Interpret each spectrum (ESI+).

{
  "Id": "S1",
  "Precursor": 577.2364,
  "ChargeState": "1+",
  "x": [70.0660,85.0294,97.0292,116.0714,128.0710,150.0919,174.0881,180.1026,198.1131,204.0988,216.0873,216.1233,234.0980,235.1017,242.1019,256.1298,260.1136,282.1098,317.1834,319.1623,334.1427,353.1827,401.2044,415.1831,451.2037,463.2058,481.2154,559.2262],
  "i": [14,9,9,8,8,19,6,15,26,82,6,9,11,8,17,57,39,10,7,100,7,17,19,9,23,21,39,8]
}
Fragments with one fitting formula: 150.0919 C9H12NO+, 85.0294 C4H5O2+, 70.0660 C4H8N+. No formula scored well. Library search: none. tR 102 s.

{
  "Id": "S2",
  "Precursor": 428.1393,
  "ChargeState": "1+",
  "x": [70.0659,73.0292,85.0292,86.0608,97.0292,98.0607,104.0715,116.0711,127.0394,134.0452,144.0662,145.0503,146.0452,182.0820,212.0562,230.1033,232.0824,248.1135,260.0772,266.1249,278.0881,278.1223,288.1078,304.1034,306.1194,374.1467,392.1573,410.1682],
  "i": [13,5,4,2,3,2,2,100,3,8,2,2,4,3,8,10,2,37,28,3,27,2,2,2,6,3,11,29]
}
Best ion formula, uncertain: C15H26NO13+. Estimated probability 0.52. tR 94 s.

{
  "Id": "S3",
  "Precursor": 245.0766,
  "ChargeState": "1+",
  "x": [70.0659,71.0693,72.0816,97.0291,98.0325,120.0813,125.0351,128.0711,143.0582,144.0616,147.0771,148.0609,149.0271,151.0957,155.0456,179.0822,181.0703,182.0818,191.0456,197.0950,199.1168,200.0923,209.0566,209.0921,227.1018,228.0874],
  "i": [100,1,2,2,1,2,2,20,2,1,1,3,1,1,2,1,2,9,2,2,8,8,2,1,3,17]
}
Best ion formula, uncertain: C9H13N2O6+. The call may need more than this one scan. Estimated probability 0.59. tR 105 s.
Candidates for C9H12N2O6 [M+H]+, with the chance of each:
  Pseudouridine, O=c1[nH]cc(C2OC(CO)C(O)C2O)c(=O)[nH]1: 0.41
  5-(3,4,5-trihydroxyoxan-2-yl)-1H-pyrimidine-2,4-dione, O=c1[nH]cc(C2OCC(O)C(O)C2O)c(=O)[nH]1: 0.04
  other: 0.55

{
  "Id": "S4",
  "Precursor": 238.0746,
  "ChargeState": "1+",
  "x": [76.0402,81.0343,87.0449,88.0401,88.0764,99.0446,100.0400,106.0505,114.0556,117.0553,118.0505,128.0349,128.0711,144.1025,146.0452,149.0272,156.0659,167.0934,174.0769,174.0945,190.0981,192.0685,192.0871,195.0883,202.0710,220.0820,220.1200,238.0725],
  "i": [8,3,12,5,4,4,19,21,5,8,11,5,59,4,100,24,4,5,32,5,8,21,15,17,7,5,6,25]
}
C8H16NO5S+; most likely C8H15NO5S as [M+H]+. No structure assigned. Class: Carboxylic acids and derivatives. Estimated probability 0.86. tR 95 s.

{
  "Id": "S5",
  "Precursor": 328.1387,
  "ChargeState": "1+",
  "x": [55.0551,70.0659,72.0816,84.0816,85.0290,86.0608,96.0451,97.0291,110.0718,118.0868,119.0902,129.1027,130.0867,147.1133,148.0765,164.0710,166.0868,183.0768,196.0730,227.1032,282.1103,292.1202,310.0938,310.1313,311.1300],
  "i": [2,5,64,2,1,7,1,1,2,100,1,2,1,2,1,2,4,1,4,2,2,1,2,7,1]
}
C15H22NO7+; most likely C15H21NO7 as [M+H]+. No structure assigned. Estimated probability 0.86. tR 103 s.

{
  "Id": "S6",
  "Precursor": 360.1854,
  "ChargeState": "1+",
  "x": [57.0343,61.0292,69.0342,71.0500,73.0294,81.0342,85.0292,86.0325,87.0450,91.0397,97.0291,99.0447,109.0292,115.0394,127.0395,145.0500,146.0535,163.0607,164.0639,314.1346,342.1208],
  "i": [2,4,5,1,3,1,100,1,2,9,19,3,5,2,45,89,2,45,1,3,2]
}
Fragments with one fitting formula: 127.0395 C6H7O3+, 97.0291 C5H5O2+, 85.0292 C4H5O2+. No formula scored well. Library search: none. tR 94 s.

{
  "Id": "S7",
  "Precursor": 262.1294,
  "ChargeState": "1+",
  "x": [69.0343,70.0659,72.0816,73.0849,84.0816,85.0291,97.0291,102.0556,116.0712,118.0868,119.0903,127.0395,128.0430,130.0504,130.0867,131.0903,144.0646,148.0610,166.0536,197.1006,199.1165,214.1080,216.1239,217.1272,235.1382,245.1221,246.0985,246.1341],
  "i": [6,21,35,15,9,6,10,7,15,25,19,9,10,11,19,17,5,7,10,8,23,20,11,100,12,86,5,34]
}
Mass differences fit CH2O2 to 216.1239, C5H8O4 to 130.0867, C6H10O4 to 116.0712. Best ion formula, uncertain: C11H20NO6+. A better scan would help confirm this. tR 102 s.

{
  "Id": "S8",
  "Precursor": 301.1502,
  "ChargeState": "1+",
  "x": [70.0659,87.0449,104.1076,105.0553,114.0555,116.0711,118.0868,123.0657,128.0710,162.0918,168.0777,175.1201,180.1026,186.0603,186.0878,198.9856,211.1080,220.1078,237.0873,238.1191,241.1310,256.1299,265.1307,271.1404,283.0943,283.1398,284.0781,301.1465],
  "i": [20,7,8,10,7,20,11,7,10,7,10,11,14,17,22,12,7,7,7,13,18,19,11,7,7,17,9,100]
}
Mass differences fit CH2O to 271.1404, 2 H2O to 265.1307, CH3NO to 256.1299, C2H4O2 to 241.1310. Fragments with one fitting formula: 118.0868 C5H12NO2+, 116.0711 C5H10NO2+, 70.0659 C4H8N+. Candidate ion formulas, none certain: C12H21N4O5+, score 0.73. Top candidate: [M+H]+ of C12H20N4O5. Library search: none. tR 94 s.

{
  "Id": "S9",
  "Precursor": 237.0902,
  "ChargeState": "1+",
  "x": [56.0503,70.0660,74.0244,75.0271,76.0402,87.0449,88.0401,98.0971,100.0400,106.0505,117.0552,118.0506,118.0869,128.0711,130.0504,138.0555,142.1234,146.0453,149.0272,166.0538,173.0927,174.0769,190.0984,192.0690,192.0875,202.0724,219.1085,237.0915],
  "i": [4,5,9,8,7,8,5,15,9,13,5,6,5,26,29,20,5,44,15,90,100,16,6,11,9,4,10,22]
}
Mass differences fit CH3NO to 192.0690. Best ion formula, uncertain: C8H17N2O4S+. Estimated probability 0.72. tR 94 s.

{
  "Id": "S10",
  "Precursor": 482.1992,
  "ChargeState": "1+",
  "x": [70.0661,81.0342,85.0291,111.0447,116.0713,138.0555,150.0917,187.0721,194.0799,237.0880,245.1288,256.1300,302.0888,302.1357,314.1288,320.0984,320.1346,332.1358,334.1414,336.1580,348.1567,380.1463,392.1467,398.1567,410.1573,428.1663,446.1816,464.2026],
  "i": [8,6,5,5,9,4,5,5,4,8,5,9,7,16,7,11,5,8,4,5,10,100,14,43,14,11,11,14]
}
Mass differences fit 2 H2O to 446.1816. Fragments with one fitting formula: 116.0713 C5H10NO2+, 81.0342 C5H5O+, 70.0661 C4H8N+. No formula scored well. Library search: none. tR 94 s.

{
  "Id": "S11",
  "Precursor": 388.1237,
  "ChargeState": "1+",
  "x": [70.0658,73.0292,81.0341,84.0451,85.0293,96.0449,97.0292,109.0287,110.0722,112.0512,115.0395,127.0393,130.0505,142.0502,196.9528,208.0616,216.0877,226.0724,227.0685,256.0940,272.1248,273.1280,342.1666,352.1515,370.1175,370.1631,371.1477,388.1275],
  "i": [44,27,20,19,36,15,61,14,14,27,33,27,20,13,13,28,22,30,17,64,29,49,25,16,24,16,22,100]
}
Mass differences fit C6H10O5 to 226.0724, C6H12O6 to 208.0616. Best ion formula, uncertain: C16H22NO10+. Estimated probability 0.81. tR 107 s.

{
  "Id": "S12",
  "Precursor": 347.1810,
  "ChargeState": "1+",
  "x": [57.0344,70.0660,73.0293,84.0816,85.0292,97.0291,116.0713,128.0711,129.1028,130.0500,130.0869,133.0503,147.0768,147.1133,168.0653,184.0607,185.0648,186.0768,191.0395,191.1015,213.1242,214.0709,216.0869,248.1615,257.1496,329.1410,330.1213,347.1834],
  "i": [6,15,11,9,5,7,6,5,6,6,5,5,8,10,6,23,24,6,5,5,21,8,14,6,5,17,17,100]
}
Fragments with one fitting formula: 147.1133 C6H15N2O2+, 73.0293 C3H5O2+, 70.0660 C4H8N+. No formula scored well. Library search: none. tR 97 s.

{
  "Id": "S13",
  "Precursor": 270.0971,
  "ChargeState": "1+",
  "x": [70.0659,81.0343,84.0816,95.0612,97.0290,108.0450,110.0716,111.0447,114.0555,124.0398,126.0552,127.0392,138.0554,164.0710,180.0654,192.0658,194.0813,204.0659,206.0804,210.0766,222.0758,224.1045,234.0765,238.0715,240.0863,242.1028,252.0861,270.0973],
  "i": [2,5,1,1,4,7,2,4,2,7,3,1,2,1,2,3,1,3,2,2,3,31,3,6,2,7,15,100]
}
Mass differences fit CO to 242.1028, CH4O to 238.0715, C6H10O4 to 124.0398, C6H10O5 to 108.0450. Ion formula C12H16NO6+; adduct and structure open. Estimated probability 0.90. tR 98 s.

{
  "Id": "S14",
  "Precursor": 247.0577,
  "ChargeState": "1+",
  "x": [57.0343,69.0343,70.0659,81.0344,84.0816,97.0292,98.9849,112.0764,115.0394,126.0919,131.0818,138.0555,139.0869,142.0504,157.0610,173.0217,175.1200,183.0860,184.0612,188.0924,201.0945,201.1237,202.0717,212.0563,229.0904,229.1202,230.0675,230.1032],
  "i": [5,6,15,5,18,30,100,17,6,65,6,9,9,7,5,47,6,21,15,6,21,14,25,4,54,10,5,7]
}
Fragments with one fitting formula: 142.0504 C6H8NO3+, 139.0869 C7H11N2O+, 97.0292 C5H5O2+. No formula scored well. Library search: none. tR 107 s.

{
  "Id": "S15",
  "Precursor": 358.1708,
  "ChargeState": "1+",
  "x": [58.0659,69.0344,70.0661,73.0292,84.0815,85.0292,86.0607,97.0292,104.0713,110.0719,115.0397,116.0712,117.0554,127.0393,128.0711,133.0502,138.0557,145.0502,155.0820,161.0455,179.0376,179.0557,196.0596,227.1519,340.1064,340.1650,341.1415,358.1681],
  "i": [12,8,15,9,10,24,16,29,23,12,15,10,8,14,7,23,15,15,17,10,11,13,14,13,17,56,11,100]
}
Fragments with one fitting formula: 133.0502 C5H9O4+, 97.0292 C5H5O2+, 85.0292 C4H5O2+. No formula scored well. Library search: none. tR 97 s.

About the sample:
Source given for the study: cereal vinegar sediment (food)
MS platform: Q Exactive HF-X
Study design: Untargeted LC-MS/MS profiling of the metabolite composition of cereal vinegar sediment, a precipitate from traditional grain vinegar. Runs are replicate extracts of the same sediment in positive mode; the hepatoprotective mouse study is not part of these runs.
Run details: extract: 80% methanol; method: positive mode, HSS T3, Q Exactive HF-X; material: cereal vinegar sediment
Dataset: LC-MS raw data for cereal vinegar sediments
